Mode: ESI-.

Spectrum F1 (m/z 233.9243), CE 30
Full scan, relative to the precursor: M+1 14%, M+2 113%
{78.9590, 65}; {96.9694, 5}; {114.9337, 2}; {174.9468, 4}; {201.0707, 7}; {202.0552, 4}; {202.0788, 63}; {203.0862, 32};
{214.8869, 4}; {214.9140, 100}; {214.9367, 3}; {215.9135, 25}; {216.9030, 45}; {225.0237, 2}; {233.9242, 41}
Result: Likely inorganic or metal-containing ion. RT 7.0 min.

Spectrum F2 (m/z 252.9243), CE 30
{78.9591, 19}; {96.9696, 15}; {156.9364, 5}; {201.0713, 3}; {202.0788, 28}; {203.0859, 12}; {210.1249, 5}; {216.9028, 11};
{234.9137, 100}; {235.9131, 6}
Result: Likely inorganic or metal-containing ion. RT 7.1 min.

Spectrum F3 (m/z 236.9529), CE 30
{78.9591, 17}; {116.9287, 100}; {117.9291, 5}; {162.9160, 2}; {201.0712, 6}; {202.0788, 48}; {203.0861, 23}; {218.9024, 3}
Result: Likely inorganic or metal-containing ion. The spectrum may be mixed. RT 7.1 min.

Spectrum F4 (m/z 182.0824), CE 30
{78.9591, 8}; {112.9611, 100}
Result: Tentative composition C9H12NO3-. This ion alone may not settle the call. Much of the strong signal is not assigned to this ion. The spectrum may be mixed. RT 7.1 min.

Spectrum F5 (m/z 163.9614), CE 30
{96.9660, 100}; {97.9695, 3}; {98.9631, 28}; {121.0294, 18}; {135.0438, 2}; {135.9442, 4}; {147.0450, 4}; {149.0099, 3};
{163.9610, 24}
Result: Likely inorganic or metal-containing ion. RT 7.1 min.

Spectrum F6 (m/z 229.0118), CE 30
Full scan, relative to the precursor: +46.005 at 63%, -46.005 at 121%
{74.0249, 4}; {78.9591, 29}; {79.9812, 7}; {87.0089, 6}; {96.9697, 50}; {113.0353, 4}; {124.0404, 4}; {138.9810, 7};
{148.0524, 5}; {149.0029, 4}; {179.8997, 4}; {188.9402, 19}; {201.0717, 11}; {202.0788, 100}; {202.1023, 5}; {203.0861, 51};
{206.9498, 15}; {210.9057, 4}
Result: Precursor loses C5H8O4 to 96.9697. Tentative composition C5H10O8P-. This ion alone may not settle the call. Much of the strong signal is not assigned to this ion. RT 7.1 min.

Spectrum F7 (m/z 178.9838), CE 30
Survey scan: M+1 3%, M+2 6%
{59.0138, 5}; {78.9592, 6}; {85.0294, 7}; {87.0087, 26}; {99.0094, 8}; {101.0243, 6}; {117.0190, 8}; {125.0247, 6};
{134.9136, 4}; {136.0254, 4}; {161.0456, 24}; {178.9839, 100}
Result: No annotation. RT 7.1 min.

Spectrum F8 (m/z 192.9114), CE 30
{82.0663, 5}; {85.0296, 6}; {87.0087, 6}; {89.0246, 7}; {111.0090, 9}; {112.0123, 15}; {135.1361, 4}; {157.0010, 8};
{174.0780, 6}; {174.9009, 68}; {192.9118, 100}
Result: Precursor loses H2O to 174.9009. RT 7.1 min.

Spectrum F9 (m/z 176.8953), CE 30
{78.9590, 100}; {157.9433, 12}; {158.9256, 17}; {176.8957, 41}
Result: Likely inorganic or metal-containing ion. The spectrum may be mixed. RT 7.1 min.

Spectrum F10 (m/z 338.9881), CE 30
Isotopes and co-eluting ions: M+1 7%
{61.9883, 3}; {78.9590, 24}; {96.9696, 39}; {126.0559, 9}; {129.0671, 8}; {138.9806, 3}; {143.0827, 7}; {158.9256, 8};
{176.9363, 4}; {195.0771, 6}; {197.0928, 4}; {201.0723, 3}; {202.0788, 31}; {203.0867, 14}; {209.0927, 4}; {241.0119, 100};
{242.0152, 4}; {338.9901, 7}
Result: Precursor loses H3PO4 to 241.0119. Small ions: 129.0671 C5H9N2O2-, 126.0559 C6H8NO2-. RT 7.1 min.

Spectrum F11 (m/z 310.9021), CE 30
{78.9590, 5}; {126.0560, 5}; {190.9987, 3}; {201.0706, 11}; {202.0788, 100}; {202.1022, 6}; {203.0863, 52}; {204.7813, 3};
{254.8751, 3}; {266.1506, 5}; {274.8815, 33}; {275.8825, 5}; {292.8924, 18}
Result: Precursor loses 2 H2O to 274.8815. The spectrum may be mixed. RT 7.1 min.

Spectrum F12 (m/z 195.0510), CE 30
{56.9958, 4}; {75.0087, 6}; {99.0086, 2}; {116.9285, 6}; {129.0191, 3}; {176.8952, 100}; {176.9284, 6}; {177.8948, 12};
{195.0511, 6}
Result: Tentative composition C6H11O7-. This ion alone may not settle the call. The spectrum may be mixed. RT 7.1 min.

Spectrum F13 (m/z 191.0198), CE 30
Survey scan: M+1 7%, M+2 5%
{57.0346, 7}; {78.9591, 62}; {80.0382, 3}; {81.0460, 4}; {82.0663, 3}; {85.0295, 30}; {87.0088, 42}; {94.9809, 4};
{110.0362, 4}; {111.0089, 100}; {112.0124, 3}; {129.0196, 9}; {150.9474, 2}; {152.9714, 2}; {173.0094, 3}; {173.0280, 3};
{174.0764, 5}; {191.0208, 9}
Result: [M-H]- of C6H8O7, probably Citric acid, O=C(O)CC(O)(CC(=O)O)C(=O)O. Class: Carboxylic acids and derivatives. RT 7.1 min.
Structure candidates for C6H8O7 [M-H]-, most likely first: Citric acid, O=C(O)CC(O)(CC(=O)O)C(=O)O, p=0.75 | other, p=0.25

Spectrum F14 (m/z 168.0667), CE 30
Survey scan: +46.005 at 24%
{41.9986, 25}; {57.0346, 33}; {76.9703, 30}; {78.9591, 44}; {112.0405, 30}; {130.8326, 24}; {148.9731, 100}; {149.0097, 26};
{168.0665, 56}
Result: Tentative composition C8H10NO3-. RT 7.1 min.

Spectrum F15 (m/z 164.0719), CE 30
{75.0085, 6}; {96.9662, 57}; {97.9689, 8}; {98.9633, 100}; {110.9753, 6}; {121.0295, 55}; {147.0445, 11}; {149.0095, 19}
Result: Ion formula C9H10NO2-; adduct and structure open. The spectrum may be mixed. RT 7.1 min.

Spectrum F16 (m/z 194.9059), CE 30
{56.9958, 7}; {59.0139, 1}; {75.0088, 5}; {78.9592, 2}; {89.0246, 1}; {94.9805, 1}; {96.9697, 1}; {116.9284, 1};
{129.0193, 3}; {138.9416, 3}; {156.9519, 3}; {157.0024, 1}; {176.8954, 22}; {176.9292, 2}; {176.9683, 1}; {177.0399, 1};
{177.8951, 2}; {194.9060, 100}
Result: Likely inorganic or metal-containing ion. This scan alone may not settle the call. RT 7.1 min.

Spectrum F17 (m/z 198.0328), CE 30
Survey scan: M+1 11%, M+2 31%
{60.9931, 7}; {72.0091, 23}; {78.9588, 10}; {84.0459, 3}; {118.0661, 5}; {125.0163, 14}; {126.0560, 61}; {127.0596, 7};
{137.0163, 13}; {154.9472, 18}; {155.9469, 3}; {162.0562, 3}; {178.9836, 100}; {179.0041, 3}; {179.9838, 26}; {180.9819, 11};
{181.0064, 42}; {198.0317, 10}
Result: Precursor loses NH3 to 181.0064. Ion formula C9H9ClNO2-; adduct and structure open. RT 7.1 min.

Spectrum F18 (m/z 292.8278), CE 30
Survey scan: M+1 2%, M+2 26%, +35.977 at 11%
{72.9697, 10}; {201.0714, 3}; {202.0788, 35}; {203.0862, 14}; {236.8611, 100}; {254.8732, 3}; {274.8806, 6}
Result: Likely inorganic or metal-containing ion. RT 7.1 min.

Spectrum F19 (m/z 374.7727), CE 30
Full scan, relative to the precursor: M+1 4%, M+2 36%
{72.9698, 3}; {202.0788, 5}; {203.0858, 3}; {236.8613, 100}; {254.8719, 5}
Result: Likely inorganic or metal-containing ion. RT 7.1 min.

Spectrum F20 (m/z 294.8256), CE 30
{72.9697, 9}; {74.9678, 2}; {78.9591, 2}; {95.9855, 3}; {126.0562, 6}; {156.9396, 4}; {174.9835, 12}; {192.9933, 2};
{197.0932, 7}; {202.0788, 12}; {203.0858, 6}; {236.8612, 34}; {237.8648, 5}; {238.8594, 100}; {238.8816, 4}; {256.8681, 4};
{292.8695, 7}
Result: Likely inorganic or metal-containing ion. RT 7.1 min.

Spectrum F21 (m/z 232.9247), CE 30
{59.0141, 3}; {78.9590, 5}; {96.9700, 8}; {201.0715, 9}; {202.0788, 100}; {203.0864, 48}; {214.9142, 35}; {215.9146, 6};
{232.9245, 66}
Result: Likely inorganic or metal-containing ion. This scan alone may not settle the call. RT 7.1 min.

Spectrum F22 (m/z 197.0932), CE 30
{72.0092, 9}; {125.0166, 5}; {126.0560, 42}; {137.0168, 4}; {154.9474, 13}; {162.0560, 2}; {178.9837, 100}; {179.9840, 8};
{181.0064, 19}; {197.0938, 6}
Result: Small ions: 126.0560 C6H8NO2-, 72.0092 C2H2NO2-. The spectrum may be mixed. RT 7.1 min.

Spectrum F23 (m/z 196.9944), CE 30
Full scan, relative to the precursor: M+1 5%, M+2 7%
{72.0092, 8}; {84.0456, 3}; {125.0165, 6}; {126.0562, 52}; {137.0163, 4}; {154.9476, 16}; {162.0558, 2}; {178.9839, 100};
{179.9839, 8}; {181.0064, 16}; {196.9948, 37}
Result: Precursor loses H2O to 178.9839, C3H6 to 154.9476. RT 7.1 min.

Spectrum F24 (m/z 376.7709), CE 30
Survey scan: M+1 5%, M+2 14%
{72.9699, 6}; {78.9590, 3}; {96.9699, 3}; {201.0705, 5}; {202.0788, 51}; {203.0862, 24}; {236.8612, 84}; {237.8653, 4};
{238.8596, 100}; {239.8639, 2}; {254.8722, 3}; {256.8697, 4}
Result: Likely inorganic or metal-containing ion. RT 7.1 min.

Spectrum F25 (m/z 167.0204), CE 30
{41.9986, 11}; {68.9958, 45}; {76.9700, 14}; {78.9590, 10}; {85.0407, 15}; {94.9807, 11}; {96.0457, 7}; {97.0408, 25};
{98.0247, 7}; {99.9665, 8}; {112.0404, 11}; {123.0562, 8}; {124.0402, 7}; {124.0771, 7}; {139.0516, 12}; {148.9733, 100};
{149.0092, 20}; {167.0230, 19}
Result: Likely inorganic or metal-containing ion. This scan alone may not settle the call. The spectrum may be mixed. RT 7.1 min.

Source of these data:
Acquired on: Thermo Orbitrap Exploris 120
Run type: pooled QC
Sample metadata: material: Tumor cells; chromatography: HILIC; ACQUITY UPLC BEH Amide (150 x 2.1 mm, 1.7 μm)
Title: Comparative Untargeted Metabolomics of TIGAR-Knockout and Control HT29 CL.16E Cells
